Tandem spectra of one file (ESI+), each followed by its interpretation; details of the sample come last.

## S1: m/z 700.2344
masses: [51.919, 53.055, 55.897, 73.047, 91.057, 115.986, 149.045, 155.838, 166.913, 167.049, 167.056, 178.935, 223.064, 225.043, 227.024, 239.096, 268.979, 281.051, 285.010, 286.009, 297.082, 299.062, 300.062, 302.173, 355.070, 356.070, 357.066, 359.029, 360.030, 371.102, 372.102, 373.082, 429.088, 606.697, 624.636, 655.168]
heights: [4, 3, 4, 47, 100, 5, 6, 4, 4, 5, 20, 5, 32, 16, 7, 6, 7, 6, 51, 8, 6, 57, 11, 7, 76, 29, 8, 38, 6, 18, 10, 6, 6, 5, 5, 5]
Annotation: Reads as siloxane background ion. Confidence 0.95. It comes off at 467 s.

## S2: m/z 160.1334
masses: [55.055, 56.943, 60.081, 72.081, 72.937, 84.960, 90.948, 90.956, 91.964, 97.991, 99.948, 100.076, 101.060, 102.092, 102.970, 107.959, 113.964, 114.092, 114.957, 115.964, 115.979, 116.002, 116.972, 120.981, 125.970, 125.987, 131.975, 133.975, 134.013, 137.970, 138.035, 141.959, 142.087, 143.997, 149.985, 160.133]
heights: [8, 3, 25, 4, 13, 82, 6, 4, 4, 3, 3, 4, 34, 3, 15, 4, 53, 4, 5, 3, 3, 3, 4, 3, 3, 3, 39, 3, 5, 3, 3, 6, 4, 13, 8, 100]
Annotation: Ion formula C8H18NO2+; adduct and structure open. Much of the strong signal is not assigned to this ion. It comes off at 16 s.

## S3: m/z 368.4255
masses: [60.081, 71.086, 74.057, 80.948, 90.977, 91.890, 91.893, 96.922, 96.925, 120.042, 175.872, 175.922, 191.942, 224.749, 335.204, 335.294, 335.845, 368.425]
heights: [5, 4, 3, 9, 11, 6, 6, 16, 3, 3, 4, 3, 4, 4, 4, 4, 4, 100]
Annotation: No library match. Formula: undetermined. Fragments with one fitting formula: 71.086 C5H11+, 60.081 C3H10N+. It comes off at 386 s.

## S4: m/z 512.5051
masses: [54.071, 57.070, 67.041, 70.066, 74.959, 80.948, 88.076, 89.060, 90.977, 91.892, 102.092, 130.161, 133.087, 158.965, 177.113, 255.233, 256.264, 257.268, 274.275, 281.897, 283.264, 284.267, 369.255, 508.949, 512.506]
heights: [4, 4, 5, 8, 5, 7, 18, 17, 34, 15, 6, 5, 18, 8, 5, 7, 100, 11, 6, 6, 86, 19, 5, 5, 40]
ion: [null, "C4H9+", null, "C4H8N+", null, null, "C4H10NO+", null, null, null, "C5H12NO+", null, null, null, null, "C16H31O2+", "C16H34NO+", null, "C16H36NO2+", null, "C18H35O2+", null, null, null, "C32H66NO3+ precursor"]
Annotation: Ion formula probably C32H66NO3+. This scan alone may not settle the call. Confidence 0.80. It comes off at 386 s.

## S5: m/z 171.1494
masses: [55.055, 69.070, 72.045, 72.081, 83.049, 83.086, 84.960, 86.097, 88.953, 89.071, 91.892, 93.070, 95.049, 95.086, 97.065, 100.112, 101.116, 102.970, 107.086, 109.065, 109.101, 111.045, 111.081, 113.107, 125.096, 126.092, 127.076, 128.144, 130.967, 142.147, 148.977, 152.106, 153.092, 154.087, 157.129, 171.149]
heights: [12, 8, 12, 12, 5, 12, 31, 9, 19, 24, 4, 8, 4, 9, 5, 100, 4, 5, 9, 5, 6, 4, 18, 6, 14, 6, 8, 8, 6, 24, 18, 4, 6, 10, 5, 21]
ion: ["C4H7+ loss of C5H12N2O", "C5H9+ loss of C4H10N2O", "C3H6NO+ loss of C6H13N", "C4H10N+ loss of C5H9NO", "C5H7O+ loss of C4H12N2", "C6H11+ loss of C3H8N2O", null, "C5H12N+ loss of C4H7NO", null, "C3H9N2O+ loss of C6H10", null, "C7H9+ loss of C2H10N2O", null, "C7H11+ loss of C2H8N2O", "C6H9O+ loss of C3H10N2", "C6H14N+ loss of C3H5NO", null, null, "C8H11+ loss of CH8N2O", null, "C8H13+ loss of CH6N2O", null, "C7H11O+ loss of C2H8N2", "C6H13N2+ loss of C3H6O", "C8H13O+ loss of CH6N2", "C7H12NO+ loss of C2H7N", null, "C8H18N+ loss of HNCO", null, null, null, null, null, null, null, "C9H19N2O+ precursor"]
Annotation: Likely formula C9H18N2O ([M+H]+, ion C9H19N2O+). Confidence 0.87. It comes off at 68 s.
Candidates for C9H18N2O [M+H]+, with the chance of each: 3-amino-N-cyclohexylpropanamide, NCCC(=O)NC1CCCCC1, p=0.04; 1-Cyclohexyl-3-ethylurea, CCNC(=O)NC1CCCCC1, p=0.04; 2-amino-N-cyclohexylpropanamide, CC(N)C(=O)NC1CCCCC1, p=0.03; something else, p=0.89

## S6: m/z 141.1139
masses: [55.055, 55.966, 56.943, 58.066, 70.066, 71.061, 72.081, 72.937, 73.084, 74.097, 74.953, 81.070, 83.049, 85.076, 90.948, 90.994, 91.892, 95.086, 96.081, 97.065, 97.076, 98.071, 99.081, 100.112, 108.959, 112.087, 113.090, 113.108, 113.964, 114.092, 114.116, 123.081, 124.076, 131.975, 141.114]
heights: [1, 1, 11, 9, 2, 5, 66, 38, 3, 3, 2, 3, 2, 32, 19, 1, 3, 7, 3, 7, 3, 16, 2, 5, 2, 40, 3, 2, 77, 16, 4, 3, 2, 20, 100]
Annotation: Ion formula C6H13N4+; adduct and structure open. It comes off at 77 s.

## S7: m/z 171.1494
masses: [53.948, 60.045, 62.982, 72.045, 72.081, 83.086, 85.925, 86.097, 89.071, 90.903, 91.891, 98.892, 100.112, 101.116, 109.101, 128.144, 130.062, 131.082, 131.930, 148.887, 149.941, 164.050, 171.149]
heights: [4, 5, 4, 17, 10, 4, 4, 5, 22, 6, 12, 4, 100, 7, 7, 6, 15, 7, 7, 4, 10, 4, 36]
ion: [null, "C2H6NO+ loss of C7H13N", null, "C3H6NO+ loss of C6H13N", "C4H10N+ loss of C5H9NO", null, null, "C5H12N+ loss of C4H7NO", "C3H9N2O+ loss of C6H10", null, null, null, "C6H14N+ loss of C3H5NO", null, "C8H13+ loss of CH6N2O", "C8H18N+ loss of HNCO", null, null, null, null, null, null, "C9H19N2O+ precursor"]
Annotation: Likely formula C9H18N2O ([M+H]+, ion C9H19N2O+). Confidence 0.88. It comes off at 392 s.
Candidates for C9H18N2O [M+H]+, with the chance of each: 2-amino-N-cyclohexylpropanamide, CC(N)C(=O)NC1CCCCC1, p=0.21; something else, p=0.79

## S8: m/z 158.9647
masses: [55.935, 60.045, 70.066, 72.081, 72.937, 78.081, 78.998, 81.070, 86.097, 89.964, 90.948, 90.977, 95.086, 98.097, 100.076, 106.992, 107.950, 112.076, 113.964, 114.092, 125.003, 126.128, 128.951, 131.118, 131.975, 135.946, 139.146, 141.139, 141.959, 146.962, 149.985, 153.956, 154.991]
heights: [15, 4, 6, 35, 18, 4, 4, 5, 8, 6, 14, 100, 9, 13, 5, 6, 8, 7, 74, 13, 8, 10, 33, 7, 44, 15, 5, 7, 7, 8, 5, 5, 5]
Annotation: Reads as inorganic or metal-containing ion. Confidence 0.80. It comes off at 167 s.

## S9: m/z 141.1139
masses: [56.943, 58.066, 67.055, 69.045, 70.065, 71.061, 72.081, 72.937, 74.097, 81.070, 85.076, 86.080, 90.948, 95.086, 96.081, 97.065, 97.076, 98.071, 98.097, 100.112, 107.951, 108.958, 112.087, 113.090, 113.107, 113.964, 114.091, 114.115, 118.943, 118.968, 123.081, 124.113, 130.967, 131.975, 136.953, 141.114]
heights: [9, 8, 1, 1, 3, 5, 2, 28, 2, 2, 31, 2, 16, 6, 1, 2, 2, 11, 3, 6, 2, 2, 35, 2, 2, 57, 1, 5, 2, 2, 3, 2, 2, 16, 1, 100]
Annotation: Ion formula C6H13N4+; adduct and structure open. It comes off at 7 s.

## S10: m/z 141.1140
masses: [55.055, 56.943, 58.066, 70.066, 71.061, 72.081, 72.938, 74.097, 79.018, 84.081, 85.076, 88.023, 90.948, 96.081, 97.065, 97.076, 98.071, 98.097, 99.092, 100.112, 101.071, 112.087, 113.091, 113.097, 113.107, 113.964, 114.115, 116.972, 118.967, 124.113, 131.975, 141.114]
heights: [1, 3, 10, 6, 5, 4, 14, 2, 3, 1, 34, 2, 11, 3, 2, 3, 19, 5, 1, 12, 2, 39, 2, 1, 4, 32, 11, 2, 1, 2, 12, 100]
ion: [null, null, "C3H8N+ loss of C3H5N3", "C4H8N+ loss of C2H5N3", "C3H7N2+ loss of C3H6N2", "C4H10N+ loss of C2H3N3", null, "C4H12N+ loss of C2HN3", null, null, "C4H9N2+ loss of C2H4N2", null, null, null, null, "C5H9N2+ loss of CH4N2", "C4H8N3+ loss of C2H5N", null, null, null, null, "C5H10N3+ loss of CH3N", null, null, null, null, null, null, null, null, null, "C6H13N4+ precursor"]
Annotation: [M+H]+ of C6H12N4; a weak lead is 1,3,5,7-tetrazatricyclo[5.1.1.13,5]decane, C1N2CN1CN1CN(C1)C2 or something close to it. Confidence 0.50. It comes off at 222 s.
Candidates for C6H12N4 [M+H]+, with the chance of each: Methenamine, C1N2CN3CN1CN(C2)C3, p=0.30; 1,3,5,7-tetrazatricyclo[5.1.1.13,5]decane, C1N2CN1CN1CN(C1)C2, p=0.08; something else, p=0.62

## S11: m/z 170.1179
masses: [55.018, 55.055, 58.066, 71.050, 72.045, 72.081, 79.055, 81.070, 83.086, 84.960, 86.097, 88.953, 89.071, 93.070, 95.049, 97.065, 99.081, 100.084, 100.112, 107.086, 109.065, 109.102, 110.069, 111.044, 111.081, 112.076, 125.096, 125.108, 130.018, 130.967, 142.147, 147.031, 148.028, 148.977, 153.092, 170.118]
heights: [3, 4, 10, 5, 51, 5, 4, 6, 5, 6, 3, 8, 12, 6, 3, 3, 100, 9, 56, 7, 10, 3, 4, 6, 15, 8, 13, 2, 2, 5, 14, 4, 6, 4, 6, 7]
ion: [null, "C4H7+ loss of C5H9NO2", "C3H8N+ loss of C6H8O2", "C4H7O+ loss of C5H9NO", "C3H6NO+ loss of C6H10O", "C4H10N+ loss of C5H6O2", null, "C6H9+ loss of C3H7NO2", "C6H11+ loss of C3H5NO2", null, null, null, null, "C7H9+ loss of C2H7NO2", null, null, "C6H11O+ loss of C3H5NO", null, "C6H14N+ loss of C3H2O2", "C8H11+ loss of CH5NO2", "C7H9O+ loss of C2H7NO", null, null, "C6H7O2+ loss of C3H9N", "C7H11O+ loss of C2H5NO", "C6H10NO+ loss of C3H6O", "C8H13O+ loss of CH3NO", null, null, null, null, null, null, null, "C9H13O2+ loss of NH3", "C9H16NO2+ precursor"]
Annotation: Likely formula C9H15NO2 ([M+H]+, ion C9H16NO2+). Confidence 0.90. It comes off at 125 s.
Candidates for C9H15NO2 [M+H]+, with the chance of each: Diacetone acrylamide, C=CC(=O)NC(C)(C)CC(C)=O, p=0.23; N-prop-2-enoylhexanamide, C=CC(=O)NC(=O)CCCCC, p=0.05; something else, p=0.72

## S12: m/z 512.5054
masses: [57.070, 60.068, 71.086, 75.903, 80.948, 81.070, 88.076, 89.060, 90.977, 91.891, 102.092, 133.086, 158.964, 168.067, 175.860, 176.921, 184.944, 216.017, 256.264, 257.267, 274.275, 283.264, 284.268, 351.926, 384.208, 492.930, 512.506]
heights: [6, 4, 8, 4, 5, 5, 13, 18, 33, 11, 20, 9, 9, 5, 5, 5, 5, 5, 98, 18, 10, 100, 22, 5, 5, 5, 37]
ion: ["C4H9+", null, "C5H11+", null, null, "C6H9+", "C4H10NO+", null, null, null, "C5H12NO+", null, null, null, null, null, null, null, "C16H34NO+", null, "C16H36NO2+", "C18H35O2+", null, null, null, null, "C32H66NO3+ precursor"]
Annotation: Ion formula C32H66NO3+; adduct and structure open. This scan alone may not settle the call. Confidence 0.94. It comes off at 407 s.

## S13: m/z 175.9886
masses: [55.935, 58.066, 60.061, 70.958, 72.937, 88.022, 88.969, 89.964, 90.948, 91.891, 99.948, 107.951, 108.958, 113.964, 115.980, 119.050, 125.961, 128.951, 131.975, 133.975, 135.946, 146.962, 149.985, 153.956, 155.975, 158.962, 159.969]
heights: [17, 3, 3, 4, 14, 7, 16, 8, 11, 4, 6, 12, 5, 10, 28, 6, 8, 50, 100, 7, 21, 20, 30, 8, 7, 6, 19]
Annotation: Reads as inorganic or metal-containing ion. Confidence 0.80. It comes off at 541 s.

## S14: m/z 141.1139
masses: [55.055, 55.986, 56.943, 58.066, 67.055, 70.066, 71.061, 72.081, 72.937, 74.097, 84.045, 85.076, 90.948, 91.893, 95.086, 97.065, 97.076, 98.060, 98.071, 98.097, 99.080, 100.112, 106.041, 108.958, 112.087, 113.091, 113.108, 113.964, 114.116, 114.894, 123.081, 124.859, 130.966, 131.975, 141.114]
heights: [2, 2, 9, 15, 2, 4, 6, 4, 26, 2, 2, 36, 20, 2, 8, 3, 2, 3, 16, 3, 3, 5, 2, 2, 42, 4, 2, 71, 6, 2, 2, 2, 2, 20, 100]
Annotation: Ion formula C6H13N4+; adduct and structure open. It comes off at 117 s.

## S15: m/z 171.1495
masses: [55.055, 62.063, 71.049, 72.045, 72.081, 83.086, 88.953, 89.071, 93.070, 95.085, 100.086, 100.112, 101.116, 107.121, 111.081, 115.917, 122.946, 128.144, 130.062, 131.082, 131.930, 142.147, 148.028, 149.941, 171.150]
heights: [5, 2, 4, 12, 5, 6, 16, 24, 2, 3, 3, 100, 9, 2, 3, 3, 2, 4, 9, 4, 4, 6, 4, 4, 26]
ion: ["C4H7+ loss of C5H12N2O", null, "C4H7O+ loss of C5H12N2", "C3H6NO+ loss of C6H13N", "C4H10N+ loss of C5H9NO", "C6H11+ loss of C3H8N2O", null, "C3H9N2O+ loss of C6H10", null, null, null, "C6H14N+ loss of C3H5NO", null, null, null, null, null, "C8H18N+ loss of HNCO", null, null, null, null, null, null, "C9H19N2O+ precursor"]
Annotation: Likely formula C9H18N2O ([M+H]+, ion C9H19N2O+). Confidence 0.87. It comes off at 359 s.
Candidates for C9H18N2O [M+H]+, with the chance of each: 2-amino-N-cyclohexylpropanamide, CC(N)C(=O)NC1CCCCC1, p=0.21; something else, p=0.79

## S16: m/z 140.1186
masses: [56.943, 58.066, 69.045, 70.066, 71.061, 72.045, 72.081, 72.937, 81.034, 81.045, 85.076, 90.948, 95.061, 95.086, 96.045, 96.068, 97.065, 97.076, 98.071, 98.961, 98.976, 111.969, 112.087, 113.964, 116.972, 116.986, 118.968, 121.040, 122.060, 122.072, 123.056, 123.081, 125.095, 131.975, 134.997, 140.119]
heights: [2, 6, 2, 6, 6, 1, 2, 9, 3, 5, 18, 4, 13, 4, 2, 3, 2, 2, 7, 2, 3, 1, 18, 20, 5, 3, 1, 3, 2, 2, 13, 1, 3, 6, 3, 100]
ion: [null, "C3H8N+ loss of C4H6N2", "C3H5N2+ loss of C4H9N", "C4H8N+ loss of C3H6N2", "C3H7N2+ loss of C4H7N", null, "C4H10N+ loss of C3H4N2", null, null, "C4H5N2+ loss of C3H9N", "C4H9N2+ loss of C3H5N", null, "C5H7N2+ loss of C2H7N", null, null, null, null, "C5H9N2+ loss of C2H5N", "C4H8N3+ loss of C3H6", null, null, null, "C5H10N3+ loss of C2H4", null, null, null, null, null, null, null, null, null, null, null, null, "C7H14N3+ precursor"]
Annotation: Likely formula C7H13N3 ([M+H]+, ion C7H14N3+). Confidence 0.83. It comes off at 15 s.
Candidates for C7H13N3 [M+H]+, with the chance of each: Triazabicyclodecene, C1CN=C2NCCCN2C1, p=0.38; 2-pyrrolidin-1-yl-3,4-dihydropyrazole, C1=NN(N2CCCC2)CC1, p=0.04; something else, p=0.58

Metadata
Instrument: Q Exactive
This injection: run type: blank
Title: U19 T1000 Serum Untargeted Metabolomics
MassIVE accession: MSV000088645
